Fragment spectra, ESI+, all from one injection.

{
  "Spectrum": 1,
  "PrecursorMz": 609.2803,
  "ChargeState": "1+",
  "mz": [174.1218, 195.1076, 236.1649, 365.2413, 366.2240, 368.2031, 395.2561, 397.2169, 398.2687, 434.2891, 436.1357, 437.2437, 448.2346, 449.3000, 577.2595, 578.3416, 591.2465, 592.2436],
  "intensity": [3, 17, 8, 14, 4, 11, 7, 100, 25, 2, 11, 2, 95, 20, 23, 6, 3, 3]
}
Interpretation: [M+H]+ of C33H40N2O9; a weak lead is Reserpine, COC(=O)C1C2CC3c4[nH]c5cc(OC)ccc5c4CCN3CC2CC(OC(=O)c2cc(OC)c(OC)c(OC)c2)C1OC or something close to it. Retention time: 36.6 min. Collision energy 35.
Assigned peaks: 577.2595 C32H37N2O8+ (CH4O lost) | 448.2346 C24H34NO7+ | 436.1357 C24H22NO7+ | 398.2687 C25H36NO3+ | 368.2031 C26H26NO+ | 365.2413 C20H33N2O4+ | 236.1649 C14H22NO2+
Chance of each structure for C33H40N2O9 [M+H]+: Reserpine, COC(=O)C1C2CC3c4[nH]c5cc(OC)ccc5c4CCN3CC2CC(OC(=O)c2cc(OC)c(OC)c(OC)c2)C1OC, p=0.32 | Methoserpidine, COC(=O)C1C2CC3c4[nH]c5ccc(OC)cc5c4CCN3CC2CC(OC(=O)c2cc(OC)c(OC)c(OC)c2)C1OC, p=0.09 | not listed, p=0.59

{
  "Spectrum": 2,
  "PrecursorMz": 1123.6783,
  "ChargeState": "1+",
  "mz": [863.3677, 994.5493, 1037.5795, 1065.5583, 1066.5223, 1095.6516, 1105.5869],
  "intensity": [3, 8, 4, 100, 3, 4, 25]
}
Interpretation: Tentative composition C60H92N8NaO11+. A better scan would help confirm this. Some main peaks are unassigned, so the spectrum may be mixed. Retention time: 36.4 min. Collision energy 35.

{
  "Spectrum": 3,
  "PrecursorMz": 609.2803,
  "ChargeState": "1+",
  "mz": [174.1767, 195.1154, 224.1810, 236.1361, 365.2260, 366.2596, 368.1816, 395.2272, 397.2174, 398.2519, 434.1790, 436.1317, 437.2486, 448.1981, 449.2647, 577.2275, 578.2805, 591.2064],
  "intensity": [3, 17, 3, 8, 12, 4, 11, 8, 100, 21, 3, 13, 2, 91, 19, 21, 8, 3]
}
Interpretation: Tentative composition C33H41N2O9+. Retention time: 36.3 min. Collision energy 35.

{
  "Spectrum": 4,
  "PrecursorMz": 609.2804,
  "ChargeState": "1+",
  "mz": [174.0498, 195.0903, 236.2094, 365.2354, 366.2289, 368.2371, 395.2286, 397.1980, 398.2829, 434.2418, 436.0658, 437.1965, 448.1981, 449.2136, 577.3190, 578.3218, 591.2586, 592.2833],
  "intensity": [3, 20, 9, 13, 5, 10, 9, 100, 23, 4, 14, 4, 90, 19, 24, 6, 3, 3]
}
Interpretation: [M+H]+ of C33H40N2O9; best candidate, uncertain: Reserpine, COC(=O)C1C2CC3c4[nH]c5cc(OC)ccc5c4CCN3CC2CC(OC(=O)c2cc(OC)c(OC)c(OC)c2)C1OC. A better scan would help confirm this. Retention time: 36.4 min. Collision energy 35.
Assigned peaks: 448.1981 C23H30NO8+ | 398.2829 C29H36N+ | 368.2371 C27H30N+ | 366.2289 C20H32NO5+ | 195.0903 C13H11N2+
Chance of each structure for C33H40N2O9 [M+H]+: Reserpine, COC(=O)C1C2CC3c4[nH]c5cc(OC)ccc5c4CCN3CC2CC(OC(=O)c2cc(OC)c(OC)c(OC)c2)C1OC, p=0.51 | Methoserpidine, COC(=O)C1C2CC3c4[nH]c5ccc(OC)cc5c4CCN3CC2CC(OC(=O)c2cc(OC)c(OC)c(OC)c2)C1OC, p=0.26 | not listed, p=0.23

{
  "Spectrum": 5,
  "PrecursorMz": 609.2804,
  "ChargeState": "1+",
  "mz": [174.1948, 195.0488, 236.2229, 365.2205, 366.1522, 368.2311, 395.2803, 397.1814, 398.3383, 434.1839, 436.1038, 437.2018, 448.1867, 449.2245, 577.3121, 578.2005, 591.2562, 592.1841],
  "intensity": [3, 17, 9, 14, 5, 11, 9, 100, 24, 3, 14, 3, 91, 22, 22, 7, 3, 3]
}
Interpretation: [M+H]+ of C33H40N2O9; a weak lead is Reserpine, COC(=O)C1C2CC3c4[nH]c5cc(OC)ccc5c4CCN3CC2CC(OC(=O)c2cc(OC)c(OC)c(OC)c2)C1OC or something close to it. A better scan would help confirm this. Retention time: 36.4 min. Collision energy 35.
Assigned peaks: 436.1038 C23H18NO8+ | 397.1814 C27H25O3+ | 366.1522 C18H24NO7+ | 195.0488 C6H11O7+
Chance of each structure for C33H40N2O9 [M+H]+: Reserpine, COC(=O)C1C2CC3c4[nH]c5cc(OC)ccc5c4CCN3CC2CC(OC(=O)c2cc(OC)c(OC)c(OC)c2)C1OC, p=0.23 | Methoserpidine, COC(=O)C1C2CC3c4[nH]c5ccc(OC)cc5c4CCN3CC2CC(OC(=O)c2cc(OC)c(OC)c(OC)c2)C1OC, p=0.16 | COC(=O)C1C2CC3c4[nH]c5cc(CO)ccc5c4CCN3CC2CC(OC(=O)c2cc(OC)c(OC)c(OC)c2)C1OC, p=0.03 | COC(=O)C1C2CC3C4N=c5cc(OC)ccc5=C4CCN3CC2CC(OC(=O)c2cc(OC)c(OC)c(OC)c2)C1OC, p=0.03 | not listed, p=0.55

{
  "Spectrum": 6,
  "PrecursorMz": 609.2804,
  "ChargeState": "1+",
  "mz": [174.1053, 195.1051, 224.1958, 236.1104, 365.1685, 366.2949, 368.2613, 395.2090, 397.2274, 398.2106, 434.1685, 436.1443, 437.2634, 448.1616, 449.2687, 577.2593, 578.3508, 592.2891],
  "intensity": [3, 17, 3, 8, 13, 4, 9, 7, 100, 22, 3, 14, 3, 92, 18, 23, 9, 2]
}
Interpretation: [M+H]+ of C33H40N2O9; best candidate, uncertain: Reserpine, COC(=O)C1C2CC3c4[nH]c5cc(OC)ccc5c4CCN3CC2CC(OC(=O)c2cc(OC)c(OC)c(OC)c2)C1OC. A better scan would help confirm this. Retention time: 36.6 min. Collision energy 35.
Assigned peaks: 577.2593 C32H37N2O8+ (CH4O lost) | 448.1616 C22H26NO9+ | 398.2106 C27H28NO2+ | 397.2274 C27H29N2O+
Chance of each structure for C33H40N2O9 [M+H]+: Reserpine, COC(=O)C1C2CC3c4[nH]c5cc(OC)ccc5c4CCN3CC2CC(OC(=O)c2cc(OC)c(OC)c(OC)c2)C1OC, p=0.58 | Methoserpidine, COC(=O)C1C2CC3c4[nH]c5ccc(OC)cc5c4CCN3CC2CC(OC(=O)c2cc(OC)c(OC)c(OC)c2)C1OC, p=0.05 | not listed, p=0.37

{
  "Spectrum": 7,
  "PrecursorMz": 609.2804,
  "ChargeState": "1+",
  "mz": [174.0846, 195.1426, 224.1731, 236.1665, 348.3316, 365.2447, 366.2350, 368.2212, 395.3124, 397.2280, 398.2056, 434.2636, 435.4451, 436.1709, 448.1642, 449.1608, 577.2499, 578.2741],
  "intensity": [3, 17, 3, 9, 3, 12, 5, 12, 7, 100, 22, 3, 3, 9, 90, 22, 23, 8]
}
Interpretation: [M+H]+ of C33H40N2O9; best candidate, uncertain: Reserpine, COC(=O)C1C2CC3c4[nH]c5cc(OC)ccc5c4CCN3CC2CC(OC(=O)c2cc(OC)c(OC)c(OC)c2)C1OC. A better scan would help confirm this. Retention time: 36.5 min. Collision energy 35.
Assigned peaks: 577.2499 C32H37N2O8+ (CH4O lost) | 449.1608 C26H25O7+ | 397.2280 C27H29N2O+ | 368.2212 C23H30NO3+ | 236.1665 C14H22NO2+
Chance of each structure for C33H40N2O9 [M+H]+: Reserpine, COC(=O)C1C2CC3c4[nH]c5cc(OC)ccc5c4CCN3CC2CC(OC(=O)c2cc(OC)c(OC)c(OC)c2)C1OC, p=0.58 | Methoserpidine, COC(=O)C1C2CC3c4[nH]c5ccc(OC)cc5c4CCN3CC2CC(OC(=O)c2cc(OC)c(OC)c(OC)c2)C1OC, p=0.05 | not listed, p=0.37

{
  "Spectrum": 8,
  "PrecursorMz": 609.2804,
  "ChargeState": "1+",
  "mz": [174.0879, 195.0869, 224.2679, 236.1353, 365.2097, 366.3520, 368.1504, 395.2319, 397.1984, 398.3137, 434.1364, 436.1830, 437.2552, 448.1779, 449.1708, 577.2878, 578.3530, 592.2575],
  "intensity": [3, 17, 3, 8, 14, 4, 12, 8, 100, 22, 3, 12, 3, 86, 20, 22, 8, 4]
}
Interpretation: [M+H]+ of C33H40N2O9; best candidate, uncertain: Reserpine, COC(=O)C1C2CC3c4[nH]c5cc(OC)ccc5c4CCN3CC2CC(OC(=O)c2cc(OC)c(OC)c(OC)c2)C1OC. A better scan would help confirm this. Retention time: 36.4 min. Collision energy 35.
Assigned peaks: 592.2575 C33H38NO9+ (NH3 lost) | 448.1779 C26H26NO6+ | 395.2319 C24H31N2O3+ | 368.1504 C21H22NO5+ | 195.0869 C7H15O6+
Chance of each structure for C33H40N2O9 [M+H]+: Reserpine, COC(=O)C1C2CC3c4[nH]c5cc(OC)ccc5c4CCN3CC2CC(OC(=O)c2cc(OC)c(OC)c(OC)c2)C1OC, p=0.51 | Methoserpidine, COC(=O)C1C2CC3c4[nH]c5ccc(OC)cc5c4CCN3CC2CC(OC(=O)c2cc(OC)c(OC)c(OC)c2)C1OC, p=0.26 | not listed, p=0.23

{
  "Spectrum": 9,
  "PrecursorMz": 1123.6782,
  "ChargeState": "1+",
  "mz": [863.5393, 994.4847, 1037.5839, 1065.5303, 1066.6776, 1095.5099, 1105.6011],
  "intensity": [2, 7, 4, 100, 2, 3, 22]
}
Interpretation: Tentative composition C60H92N8NaO11+. A better scan would help confirm this. Some main peaks are unassigned, so the spectrum may be mixed. Retention time: 36.4 min. Collision energy 35.

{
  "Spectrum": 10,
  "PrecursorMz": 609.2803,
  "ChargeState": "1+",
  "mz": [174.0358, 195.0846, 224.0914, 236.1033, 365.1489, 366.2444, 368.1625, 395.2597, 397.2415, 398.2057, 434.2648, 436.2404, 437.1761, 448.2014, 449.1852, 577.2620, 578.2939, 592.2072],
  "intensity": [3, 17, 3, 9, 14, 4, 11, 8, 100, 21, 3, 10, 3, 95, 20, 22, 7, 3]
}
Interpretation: Tentative composition C33H41N2O9+. A better scan would help confirm this. Retention time: 36.4 min. Collision energy 35.
Assigned peaks: 395.2597 C26H35O3+ | 368.1625 C25H22NO2+ | 366.2444 C24H32NO2+ | 365.1489 C21H21N2O4+ | 195.0846 C7H15O6+
Chance of each structure for C33H40N2O9 [M+H]+: Reserpine, COC(=O)C1C2CC3c4[nH]c5cc(OC)ccc5c4CCN3CC2CC(OC(=O)c2cc(OC)c(OC)c(OC)c2)C1OC, p=0.30 | Methoserpidine, COC(=O)C1C2CC3c4[nH]c5ccc(OC)cc5c4CCN3CC2CC(OC(=O)c2cc(OC)c(OC)c(OC)c2)C1OC, p=0.10 | not listed, p=0.60

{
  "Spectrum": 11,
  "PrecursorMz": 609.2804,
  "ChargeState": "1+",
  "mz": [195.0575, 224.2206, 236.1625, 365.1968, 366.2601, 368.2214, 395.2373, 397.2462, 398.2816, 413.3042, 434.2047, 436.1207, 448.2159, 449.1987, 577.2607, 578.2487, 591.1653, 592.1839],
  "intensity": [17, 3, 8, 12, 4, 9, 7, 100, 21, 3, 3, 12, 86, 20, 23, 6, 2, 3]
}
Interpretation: [M+H]+ of C33H40N2O9; best candidate, uncertain: Reserpine, COC(=O)C1C2CC3c4[nH]c5cc(OC)ccc5c4CCN3CC2CC(OC(=O)c2cc(OC)c(OC)c(OC)c2)C1OC. A better scan would help confirm this. Retention time: 36.5 min. Collision energy 35.
Assigned peaks: 368.2214 C23H30NO3+ | 365.1968 C20H29O6+
Chance of each structure for C33H40N2O9 [M+H]+: Reserpine, COC(=O)C1C2CC3c4[nH]c5cc(OC)ccc5c4CCN3CC2CC(OC(=O)c2cc(OC)c(OC)c(OC)c2)C1OC, p=0.51 | Methoserpidine, COC(=O)C1C2CC3c4[nH]c5ccc(OC)cc5c4CCN3CC2CC(OC(=O)c2cc(OC)c(OC)c(OC)c2)C1OC, p=0.14 | not listed, p=0.35

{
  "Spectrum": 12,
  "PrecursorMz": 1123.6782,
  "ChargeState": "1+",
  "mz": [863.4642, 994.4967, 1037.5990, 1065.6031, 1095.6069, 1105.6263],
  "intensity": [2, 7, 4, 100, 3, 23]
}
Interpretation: Likely formula C60H92N8O11 ([M+Na]+, ion C60H92N8NaO11+). A better scan would help confirm this. Retention time: 36.4 min. Collision energy 35.
Assigned peaks: 1065.6031 C56H82N8NaO11+ (C4H10 lost)
Chance of each structure for C60H92N8O11 [M+Na]+: Aureobasidin A, CCC(C)C1NC(=O)C2CCCN2C(=O)C(Cc2ccccc2)N(C)C(=O)C(Cc2ccccc2)NC(=O)C(C(C)C)N(C)C(=O)C(C(C)CC)OC(=O)C(C(C)(C)O)N(C)C(=O)C(CC(C)C)NC(=O)C(C(C)C)N(C)C1=O, p=0.29 | not listed, p=0.71

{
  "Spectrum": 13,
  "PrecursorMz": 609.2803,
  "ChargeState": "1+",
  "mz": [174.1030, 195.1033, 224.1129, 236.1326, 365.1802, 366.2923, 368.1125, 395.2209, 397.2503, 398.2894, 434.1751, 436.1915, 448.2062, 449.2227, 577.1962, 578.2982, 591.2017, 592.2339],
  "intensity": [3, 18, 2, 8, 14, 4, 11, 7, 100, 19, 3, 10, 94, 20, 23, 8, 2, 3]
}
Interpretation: [M+H]+ of C33H40N2O9; best candidate, uncertain: Reserpine, COC(=O)C1C2CC3c4[nH]c5cc(OC)ccc5c4CCN3CC2CC(OC(=O)c2cc(OC)c(OC)c(OC)c2)C1OC. A better scan would help confirm this. Retention time: 36.6 min. Collision energy 35.
Assigned peaks: 449.2227 C30H29N2O2+ | 368.1125 C20H18NO6+ | 365.1802 C16H29O9+ | 195.1033 C11H15O3+
Chance of each structure for C33H40N2O9 [M+H]+: Reserpine, COC(=O)C1C2CC3c4[nH]c5cc(OC)ccc5c4CCN3CC2CC(OC(=O)c2cc(OC)c(OC)c(OC)c2)C1OC, p=0.51 | Methoserpidine, COC(=O)C1C2CC3c4[nH]c5ccc(OC)cc5c4CCN3CC2CC(OC(=O)c2cc(OC)c(OC)c(OC)c2)C1OC, p=0.14 | not listed, p=0.35

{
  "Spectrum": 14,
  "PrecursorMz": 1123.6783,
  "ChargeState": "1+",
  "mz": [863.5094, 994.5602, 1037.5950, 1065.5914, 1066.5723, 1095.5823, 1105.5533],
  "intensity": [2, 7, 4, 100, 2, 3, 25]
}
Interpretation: Likely formula C60H92N8O11 ([M+Na]+, ion C60H92N8NaO11+). A better scan would help confirm this. Retention time: 36.3 min. Collision energy 35.
Assigned peaks: 1065.5914 C56H82N8NaO11+ (C4H10 lost)
Chance of each structure for C60H92N8O11 [M+Na]+: Aureobasidin A, CCC(C)C1NC(=O)C2CCCN2C(=O)C(Cc2ccccc2)N(C)C(=O)C(Cc2ccccc2)NC(=O)C(C(C)C)N(C)C(=O)C(C(C)CC)OC(=O)C(C(C)(C)O)N(C)C(=O)C(CC(C)C)NC(=O)C(C(C)C)N(C)C1=O, p=0.26 | not listed, p=0.74

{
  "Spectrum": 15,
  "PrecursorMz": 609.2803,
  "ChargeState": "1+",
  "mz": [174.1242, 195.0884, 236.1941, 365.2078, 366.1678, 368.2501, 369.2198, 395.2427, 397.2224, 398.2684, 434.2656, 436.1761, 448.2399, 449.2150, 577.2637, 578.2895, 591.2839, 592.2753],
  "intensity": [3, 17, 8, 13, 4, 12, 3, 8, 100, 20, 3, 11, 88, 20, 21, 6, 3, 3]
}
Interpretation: [M+H]+ of C33H40N2O9; best candidate, uncertain: Reserpine, COC(=O)C1C2CC3c4[nH]c5cc(OC)ccc5c4CCN3CC2CC(OC(=O)c2cc(OC)c(OC)c(OC)c2)C1OC. A better scan would help confirm this. Retention time: 36.6 min. Collision energy 35.
Assigned peaks: 436.1761 C25H26NO6+ | 398.2684 C25H36NO3+ | 397.2224 C21H33O7+ | 366.1678 C22H24NO4+
Chance of each structure for C33H40N2O9 [M+H]+: Reserpine, COC(=O)C1C2CC3c4[nH]c5cc(OC)ccc5c4CCN3CC2CC(OC(=O)c2cc(OC)c(OC)c(OC)c2)C1OC, p=0.63 | Methoserpidine, COC(=O)C1C2CC3c4[nH]c5ccc(OC)cc5c4CCN3CC2CC(OC(=O)c2cc(OC)c(OC)c(OC)c2)C1OC, p=0.13 | not listed, p=0.24

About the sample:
Source given for the study: Cucurbita maxima
Mass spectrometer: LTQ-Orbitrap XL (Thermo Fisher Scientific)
Sample: organism: Cucurbita maxima; tissue: fruit; treatment: boiled
Project: LC-MS analysis of boiled squash
